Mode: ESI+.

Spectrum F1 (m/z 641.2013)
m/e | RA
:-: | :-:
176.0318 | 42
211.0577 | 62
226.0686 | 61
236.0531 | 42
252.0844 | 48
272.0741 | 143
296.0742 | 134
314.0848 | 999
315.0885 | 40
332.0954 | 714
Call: Tentatively N-acetylneuraminate, CC(=O)NC1C(O)CC(O)(C(=O)O)OC1C(O)C(O)CO (C11H19NO9, [2M+Na]+). This ion alone may not settle the call. RT = 0.8 min.
Peaks:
- 176.0318: C7H7NNaO3+
- 211.0577: C8H12NaO5+
- 226.0686: C8H13NNaO5+
- 236.0531: C9H11NNaO5+
- 252.0844: C10H15NNaO5+
- 272.0741: C9H15NNaO7+
- 296.0742: C11H15NNaO7+
- 314.0848: C11H17NNaO8+
- 332.0954: C11H19NNaO9+

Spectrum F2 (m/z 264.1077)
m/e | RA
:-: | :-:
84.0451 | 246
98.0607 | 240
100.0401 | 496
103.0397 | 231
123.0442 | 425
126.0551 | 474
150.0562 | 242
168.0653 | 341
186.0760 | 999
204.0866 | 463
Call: C10H18NO7+; most likely C10H17NO7 as [M+H]+. No structure assigned. RT = 0.8 min.
Peaks:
- 84.0451: C4H6NO+ loss of C6H12O6
- 98.0607: C5H8NO+ loss of C5H10O6
- 100.0401: C4H6NO2+ loss of C6H12O5
- 103.0397: C4H7O3+ loss of C6H11NO4
- 123.0442: C7H7O2+ loss of C3H11NO5
- 126.0551: C6H8NO2+ loss of C4H10O5
- 150.0562: C8H8NO2+ loss of C2H10O5
- 168.0653: C8H10NO3+ loss of C2H8O4
- 186.0760: C8H12NO4+ loss of C2H6O3
- 204.0866: C8H14NO5+ loss of C2H4O2

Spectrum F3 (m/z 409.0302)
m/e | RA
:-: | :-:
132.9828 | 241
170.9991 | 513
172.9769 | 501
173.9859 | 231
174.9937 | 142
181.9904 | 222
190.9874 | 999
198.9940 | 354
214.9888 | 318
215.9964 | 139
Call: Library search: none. Candidate ion formulas, none certain: C11H13N4O11S+ (score 0.27, explains 94%). RT = 0.8 min

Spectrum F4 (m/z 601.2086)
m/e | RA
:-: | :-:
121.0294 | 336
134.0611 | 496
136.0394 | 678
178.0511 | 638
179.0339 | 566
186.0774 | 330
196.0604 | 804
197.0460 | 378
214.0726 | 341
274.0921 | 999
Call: C22H37N2O17+; most likely C22H36N2O17 as [M+H]+. No structure assigned. RT = 0.9 min.
Possible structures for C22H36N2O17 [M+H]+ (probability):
- 0.30 alpha-Neu5Ac-(2->8)-Neu5Ac, CC(=O)NC1C(O)CC(OC(CO)C(O)C2OC(O)(C(=O)O)CC(O)C2NC(C)=O)(C(=O)O)OC1C(O)C(O)CO
- 0.15 CC(=O)NC(C(O)CC(=O)C(=O)O)C(O)C(O)C(CO)OC1(C(=O)O)CC(O)C(NC(C)=O)C(C(O)C(O)CO)O1
- 0.06 alpha-NeuNAc-(2->9)-NeuNAc, CC(=O)NC1C(O)CC(O)(C(=O)O)OC1C(O)C(O)COC1(C(=O)O)CC(O)C(NC(C)=O)C(C(O)C(O)CO)O1
- 0.49 other
Peaks:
- 121.0294: C7H5O2+
- 134.0611: C8H8NO+
- 136.0394: C7H6NO2+
- 178.0511: C9H8NO3+
- 179.0339: C9H7O4+
- 186.0774: C8H12NO4+
- 196.0604: C9H10NO4+
- 274.0921: C11H16NO7+

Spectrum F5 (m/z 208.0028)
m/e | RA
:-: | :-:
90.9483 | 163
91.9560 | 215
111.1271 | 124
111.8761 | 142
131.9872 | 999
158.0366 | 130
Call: Reads as inorganic or metal-containing ion. RT = 0.9 min

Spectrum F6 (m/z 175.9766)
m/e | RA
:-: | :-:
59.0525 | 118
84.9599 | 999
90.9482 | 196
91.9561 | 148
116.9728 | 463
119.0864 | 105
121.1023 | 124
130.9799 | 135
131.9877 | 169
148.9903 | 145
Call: Reads as inorganic or metal-containing ion. RT = 1.0 min

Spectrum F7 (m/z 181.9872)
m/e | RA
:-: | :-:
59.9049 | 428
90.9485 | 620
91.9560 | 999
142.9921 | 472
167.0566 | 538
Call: Reads as inorganic or metal-containing ion. RT = 1.3 min

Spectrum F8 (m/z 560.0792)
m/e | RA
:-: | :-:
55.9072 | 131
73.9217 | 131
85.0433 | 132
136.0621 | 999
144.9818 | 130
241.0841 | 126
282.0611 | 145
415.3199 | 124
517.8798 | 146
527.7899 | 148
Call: Ion formula probably C15H24N5O14P2+. RT = 1.5 min.
Possible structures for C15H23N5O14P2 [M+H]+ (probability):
- 0.12 Adenosine 5'-diphosphoribose, Nc1ncnc2c1ncn2C1OC(COP(=O)(O)OP(=O)(O)OCC2OC(O)C(O)C2O)C(O)C1O
- 0.04 1-(5-phospho-ribosyl)-5'-AMP, N=c1c2ncn(C3OC(COP(=O)(O)O)C(O)C3O)c2ncn1C1OC(COP(=O)(O)O)C(O)C1O
- 0.84 other
Peaks:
- 136.0621: C5H6N5+
- 144.9818: CH7O4P2+
- 241.0841: C8H18O6P+

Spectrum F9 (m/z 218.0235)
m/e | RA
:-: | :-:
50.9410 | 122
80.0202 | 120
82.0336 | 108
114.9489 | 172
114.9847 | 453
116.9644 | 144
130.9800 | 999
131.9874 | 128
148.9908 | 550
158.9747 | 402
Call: Reads as inorganic or metal-containing ion. RT = 1.5 min

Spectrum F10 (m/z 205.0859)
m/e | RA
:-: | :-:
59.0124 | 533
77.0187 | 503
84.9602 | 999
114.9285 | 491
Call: Ion formula probably C12H13O3+. Some main peaks are unassigned, so the spectrum may be mixed. RT = 2.5 min

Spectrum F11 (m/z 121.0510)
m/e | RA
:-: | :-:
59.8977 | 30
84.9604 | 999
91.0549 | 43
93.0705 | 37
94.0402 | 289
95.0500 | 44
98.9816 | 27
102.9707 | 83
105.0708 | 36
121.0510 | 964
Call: Ion formula C5H5N4+; adduct and structure open. RT = 3.2 min

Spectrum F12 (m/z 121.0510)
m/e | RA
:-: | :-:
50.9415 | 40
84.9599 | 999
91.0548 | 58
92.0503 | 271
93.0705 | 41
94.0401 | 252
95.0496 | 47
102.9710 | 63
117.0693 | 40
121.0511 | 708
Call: Ion formula C5H5N4+; adduct and structure open. Some main peaks are unassigned, so the spectrum may be mixed. RT = 4.2 min

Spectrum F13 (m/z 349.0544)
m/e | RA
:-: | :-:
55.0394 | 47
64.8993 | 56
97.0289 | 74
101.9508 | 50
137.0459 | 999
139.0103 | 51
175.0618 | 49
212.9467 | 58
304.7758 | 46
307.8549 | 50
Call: [M+H]+ of C10H13N4O8P; probably Inosine-5'-monophosphate, O=c1nc[nH]c2c1ncn2C1OC(COP(=O)(O)O)C(O)C1O or a near isomer. RT = 4.7 min.
Possible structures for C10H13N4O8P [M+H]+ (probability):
- 0.30 Inosine-5'-monophosphate, O=c1nc[nH]c2c1ncn2C1OC(COP(=O)(O)O)C(O)C1O
- 0.03 Inosine 2'-phosphate, O=c1nc[nH]c2c1ncn2C1OC(CO)C(O)C1OP(=O)(O)O
- 0.67 other
Peaks:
- 97.0289: C5H5O2+
- 137.0459: C5H5N4O+
- 175.0618: C8H7N4O+ loss of C2H7O7P

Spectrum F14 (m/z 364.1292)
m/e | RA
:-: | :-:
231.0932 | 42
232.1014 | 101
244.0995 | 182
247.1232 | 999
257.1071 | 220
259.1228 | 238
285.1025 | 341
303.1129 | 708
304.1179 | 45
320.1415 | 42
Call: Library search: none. Candidate ion formulas, none certain: C20H18N3O4+ (score 0.84, explains 72%). The first would be C20H17N3O4 as [M+H]+. Assuming C20H18N3O4+: fragment formulas: 303.1129 C19H15N2O2+, 285.1025 C19H13N2O+, 259.1228 C18H15N2+, 257.1071 C18H13N2+, 247.1232 C17H15N2+. RT = 5.0 min

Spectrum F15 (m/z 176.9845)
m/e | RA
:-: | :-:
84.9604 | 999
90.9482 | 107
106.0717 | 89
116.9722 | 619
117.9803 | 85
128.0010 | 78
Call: Reads as inorganic or metal-containing ion. RT = 5.5 min

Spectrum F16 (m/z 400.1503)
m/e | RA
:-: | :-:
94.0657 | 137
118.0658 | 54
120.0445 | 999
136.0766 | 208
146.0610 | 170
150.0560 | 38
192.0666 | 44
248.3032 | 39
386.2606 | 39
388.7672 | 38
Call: Ion formula probably C20H22N3O6+. RT = 6.9 min.
Peaks:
- 94.0657: C6H8N+
- 118.0658: C8H8N+
- 120.0445: C7H6NO+
- 136.0766: C8H10NO+
- 146.0610: C9H8NO+
- 192.0666: C10H10NO3+

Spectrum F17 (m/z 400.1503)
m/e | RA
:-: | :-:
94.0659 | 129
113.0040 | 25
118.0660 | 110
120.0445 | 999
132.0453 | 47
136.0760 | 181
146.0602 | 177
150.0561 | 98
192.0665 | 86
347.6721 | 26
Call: Ion formula probably C20H22N3O6+. RT = 7.5 min.
Peaks:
- 94.0659: C6H8N+
- 118.0660: C8H8N+
- 120.0445: C7H6NO+
- 132.0453: C8H6NO+
- 136.0760: C8H10NO+
- 146.0602: C9H8NO+
- 150.0561: C8H8NO2+
- 192.0665: C10H10NO3+

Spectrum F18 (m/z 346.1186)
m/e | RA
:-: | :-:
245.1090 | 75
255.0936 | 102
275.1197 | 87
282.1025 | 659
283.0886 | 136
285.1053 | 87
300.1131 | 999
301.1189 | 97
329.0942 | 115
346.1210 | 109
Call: C20H16N3O3+; most likely C20H15N3O3 as [M+H]+. No structure assigned. RT = 7.9 min.
Peaks:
- 282.1025: C19H12N3+ loss of CH2O2 + H2O
- 300.1131: C19H14N3O+ loss of CH2O2
- 346.1210: C20H16N3O3+ (precursor)

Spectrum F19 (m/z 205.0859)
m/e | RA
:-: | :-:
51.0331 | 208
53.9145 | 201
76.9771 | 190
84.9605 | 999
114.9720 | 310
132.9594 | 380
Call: Ion formula probably C12H13O3+. Some main peaks are unassigned, so the spectrum may be mixed. RT = 8.1 min

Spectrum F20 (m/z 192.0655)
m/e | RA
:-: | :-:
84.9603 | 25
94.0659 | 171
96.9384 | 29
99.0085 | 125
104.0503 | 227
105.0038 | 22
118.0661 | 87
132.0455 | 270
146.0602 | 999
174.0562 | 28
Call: C10H10NO3+; most likely C10H9NO3 as [M+H]+. No structure assigned. RT = 8.1 min.
Peaks:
- 94.0659: C6H8N+ loss of C4H2O3
- 99.0085: C4H3O3+ loss of C6H7N
- 104.0503: C7H6N+ loss of C3H4O3
- 118.0661: C8H8N+ loss of C2H2O3
- 132.0455: C8H6NO+ loss of C2H4O2
- 146.0602: C9H8NO+ loss of CH2O2

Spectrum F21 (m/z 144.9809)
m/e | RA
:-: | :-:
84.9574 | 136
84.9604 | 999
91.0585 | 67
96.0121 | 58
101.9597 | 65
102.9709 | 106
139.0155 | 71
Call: Reads as inorganic or metal-containing ion. RT = 9.7 min

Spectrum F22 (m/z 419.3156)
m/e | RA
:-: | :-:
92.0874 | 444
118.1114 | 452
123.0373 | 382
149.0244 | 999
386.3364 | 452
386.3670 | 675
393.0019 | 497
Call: Ion formula probably C26H43O4+. Some main peaks are unassigned, so the spectrum may be mixed. RT = 12.7 min

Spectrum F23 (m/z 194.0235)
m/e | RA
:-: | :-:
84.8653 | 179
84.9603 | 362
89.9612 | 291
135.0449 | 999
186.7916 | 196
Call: Reads as inorganic or metal-containing ion. RT = 13.4 min

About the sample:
MS platform: Thermo Fusion
Material: metabolite standards
Run type: standard
Project: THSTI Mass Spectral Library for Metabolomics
Tags: metabolomics, standards
